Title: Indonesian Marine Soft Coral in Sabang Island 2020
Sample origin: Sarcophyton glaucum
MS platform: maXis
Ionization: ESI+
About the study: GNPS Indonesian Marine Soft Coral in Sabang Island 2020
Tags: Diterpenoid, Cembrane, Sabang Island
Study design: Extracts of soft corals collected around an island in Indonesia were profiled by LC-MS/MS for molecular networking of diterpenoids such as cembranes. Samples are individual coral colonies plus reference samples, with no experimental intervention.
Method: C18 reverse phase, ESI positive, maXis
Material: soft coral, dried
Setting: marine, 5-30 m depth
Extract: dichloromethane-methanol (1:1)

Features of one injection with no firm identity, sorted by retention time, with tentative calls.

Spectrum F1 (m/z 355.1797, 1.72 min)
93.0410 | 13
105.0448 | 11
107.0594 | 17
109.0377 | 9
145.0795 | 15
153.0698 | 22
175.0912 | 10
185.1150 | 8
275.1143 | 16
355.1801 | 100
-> Low-mass fragments fit 105.0448 C6H5N2+.

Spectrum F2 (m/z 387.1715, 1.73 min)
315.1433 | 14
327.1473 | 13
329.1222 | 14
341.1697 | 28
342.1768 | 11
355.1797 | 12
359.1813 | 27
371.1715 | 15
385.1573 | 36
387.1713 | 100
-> Unknown.

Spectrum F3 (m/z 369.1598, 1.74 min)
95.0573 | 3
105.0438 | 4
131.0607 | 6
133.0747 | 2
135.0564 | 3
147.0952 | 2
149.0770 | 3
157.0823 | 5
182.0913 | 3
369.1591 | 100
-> Unassigned.

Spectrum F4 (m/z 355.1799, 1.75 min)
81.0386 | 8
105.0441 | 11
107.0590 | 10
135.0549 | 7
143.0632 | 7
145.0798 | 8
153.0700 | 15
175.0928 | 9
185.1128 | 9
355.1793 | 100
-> No annotation.

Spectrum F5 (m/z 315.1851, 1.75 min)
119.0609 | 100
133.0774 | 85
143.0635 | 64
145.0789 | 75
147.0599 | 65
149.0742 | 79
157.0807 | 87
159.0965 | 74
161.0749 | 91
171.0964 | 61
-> Low-mass fragments fit 119.0609 C7H7N2+.

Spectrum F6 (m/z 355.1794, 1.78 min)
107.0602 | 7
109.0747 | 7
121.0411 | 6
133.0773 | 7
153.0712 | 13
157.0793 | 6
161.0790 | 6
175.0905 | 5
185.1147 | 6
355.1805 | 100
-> Low-mass fragments fit 107.0602 C6H7N2+.

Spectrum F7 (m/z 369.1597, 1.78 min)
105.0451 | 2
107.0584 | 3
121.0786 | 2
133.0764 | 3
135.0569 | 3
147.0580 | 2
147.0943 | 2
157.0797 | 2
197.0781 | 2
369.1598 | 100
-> Ion formula probably C16H25N4O4S+.
Peak formulas, by exact mass: m/z 369.1598 C16H25N4O4S+ (precursor) | m/z 147.0943 C6H15N2S+ | m/z 147.0580 C5H11N2OS+ | m/z 105.0451 C6H5N2+
Chance of each structure for C16H24N4O4S [M+H]+: CCNS(=O)(=O)C1CCN(C(=O)c2cccnc2N2CCOCC2)C1, p=0.25 | CCS(=O)(=O)N1CCN(C(=O)c2cccnc2N2CCOCC2)CC1, p=0.07 | Cn1cnc(C2CN(S(=O)(=O)C3CC3)CC2C(=O)N2CCOCC2)c1, p=0.03 | other, p=0.65

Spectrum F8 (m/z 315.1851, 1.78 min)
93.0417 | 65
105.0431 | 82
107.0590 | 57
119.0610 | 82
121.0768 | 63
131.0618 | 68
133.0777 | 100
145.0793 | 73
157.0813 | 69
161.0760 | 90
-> Low-mass fragments fit 119.0610 C7H7N2+.
